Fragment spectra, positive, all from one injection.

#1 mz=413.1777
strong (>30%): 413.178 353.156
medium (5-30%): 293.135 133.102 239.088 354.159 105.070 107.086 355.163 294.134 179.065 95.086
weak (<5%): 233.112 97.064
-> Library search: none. Candidate ion formulas, none certain: C15H29N2O11+ (score 0.14, explains 100%). Losses from the precursor: C2H4O2 to 353.156. Small ions: 133.102 C10H13+. Elutes at 4.8 min.

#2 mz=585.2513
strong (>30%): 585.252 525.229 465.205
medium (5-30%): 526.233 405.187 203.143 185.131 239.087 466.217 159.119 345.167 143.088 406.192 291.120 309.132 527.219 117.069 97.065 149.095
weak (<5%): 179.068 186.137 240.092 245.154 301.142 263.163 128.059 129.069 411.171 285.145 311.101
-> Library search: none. Formula: undetermined. Losses from the precursor: C2H4O2 to 525.229, C6H12O6 to 405.187. Elutes at 5.6 min.

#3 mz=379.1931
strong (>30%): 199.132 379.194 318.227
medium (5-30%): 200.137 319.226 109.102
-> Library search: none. Formula: undetermined. Losses from the precursor: C6H12O6 to 199.132. Small ions: 109.102 C8H13+. Elutes at 2.7 min.

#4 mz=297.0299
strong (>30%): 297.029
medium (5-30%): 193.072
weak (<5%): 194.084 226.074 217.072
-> [M+Na]+ of C13H10N2O3S, probably Ensulizole, O=S(=O)(O)c1ccc2nc(-c3ccccc3)[nH]c2c1. Class: Benzimidazoles. This ion alone may not settle the call. Estimated probability 0.84. Elutes at 2.1 min.
Peaks:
297.029 = precursor
217.072 = C13H10N2Na+
193.072 = C11H10N2Na+

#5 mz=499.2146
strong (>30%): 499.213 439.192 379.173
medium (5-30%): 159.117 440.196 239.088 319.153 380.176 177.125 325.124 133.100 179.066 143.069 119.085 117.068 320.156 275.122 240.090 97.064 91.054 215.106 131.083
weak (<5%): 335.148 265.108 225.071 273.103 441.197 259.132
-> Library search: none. Formula: undetermined. Losses from the precursor: C2H4O2 to 439.192, C6H12O6 to 319.153. Elutes at 5.2 min.

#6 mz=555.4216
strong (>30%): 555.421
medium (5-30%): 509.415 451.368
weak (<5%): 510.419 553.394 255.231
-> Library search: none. Candidate ion formulas, none certain: C34H55N2O4+ (score 0.08, explains 100%). Losses from the precursor: CH2O2 to 509.415. Elutes at 11.8 min.

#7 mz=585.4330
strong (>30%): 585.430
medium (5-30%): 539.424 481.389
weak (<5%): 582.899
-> Ion formula probably C31H62NaO8+. Estimated probability 0.52. Elutes at 11.4 min.
Peaks:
585.430 = precursor
539.424 = C30H60NaO6+

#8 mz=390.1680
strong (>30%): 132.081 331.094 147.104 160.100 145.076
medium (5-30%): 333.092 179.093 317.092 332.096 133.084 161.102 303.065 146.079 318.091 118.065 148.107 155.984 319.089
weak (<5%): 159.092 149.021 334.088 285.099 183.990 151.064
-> [M]+ of C19H25ClN5O2; best candidate, uncertain: CCN(CC[N+](C)(C)C)c1ccc(N=Nc2ccc([N+](=O)[O-])cc2Cl)cc1. Class: Benzene and substituted derivatives. Estimated probability 0.67. Elutes at 6.2 min.
Peaks:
331.094 = C16H16ClN4O2+
303.065 = C14H12ClN4O2+
155.984 = C6H3ClNO2+
145.076 = C9H9N2+
132.081 = C9H10N+
118.065 = C8H8N+
Structure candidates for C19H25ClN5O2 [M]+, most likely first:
0.67 CCN(CC[N+](C)(C)C)c1ccc(N=Nc2ccc([N+](=O)[O-])cc2Cl)cc1
0.33 other

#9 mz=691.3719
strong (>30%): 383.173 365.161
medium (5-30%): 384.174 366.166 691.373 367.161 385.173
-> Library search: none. Candidate ion formulas, none certain: C37H55O12+ (score 0.15, explains 100%). Elutes at 6.1 min.

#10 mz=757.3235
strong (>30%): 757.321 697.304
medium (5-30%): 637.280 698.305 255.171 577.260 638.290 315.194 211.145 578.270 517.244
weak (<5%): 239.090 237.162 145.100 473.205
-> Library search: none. Candidate ion formulas, none certain: C31H53N2O19+ (score 0.10, explains 100%). Losses from the precursor: C2H4O2 to 697.304, C6H12O6 to 577.260. Elutes at 6.1 min.

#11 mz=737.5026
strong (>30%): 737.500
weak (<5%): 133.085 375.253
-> Likely formula C36H74O13 ([M+Na]+, ion C36H74NaO13+). This ion alone may not settle the call. Estimated probability 0.85. Elutes at 8.3 min.
Peaks:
737.500 = precursor
133.085 = C6H13O3+

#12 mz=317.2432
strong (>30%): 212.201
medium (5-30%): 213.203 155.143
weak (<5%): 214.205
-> Ion formula probably C16H33N2O4+. Estimated probability 0.69. Elutes at 5.1 min.
Peaks:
212.201 = C13H26NO+
155.143 = C10H19O+

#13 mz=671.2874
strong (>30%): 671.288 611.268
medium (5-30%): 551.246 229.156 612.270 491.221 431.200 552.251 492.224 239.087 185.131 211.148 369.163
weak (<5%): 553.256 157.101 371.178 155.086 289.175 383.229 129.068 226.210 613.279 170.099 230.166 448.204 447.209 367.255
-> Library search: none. Formula: undetermined. Losses from the precursor: C2H4O2 to 611.268, C6H12O6 to 491.221. Elutes at 5.8 min.

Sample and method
Species named by the depositors: Homo sapiens
Acquired on: maXis
This injection: health: asthma; material: child mattress dust
Study: Mattress Dust
Accession: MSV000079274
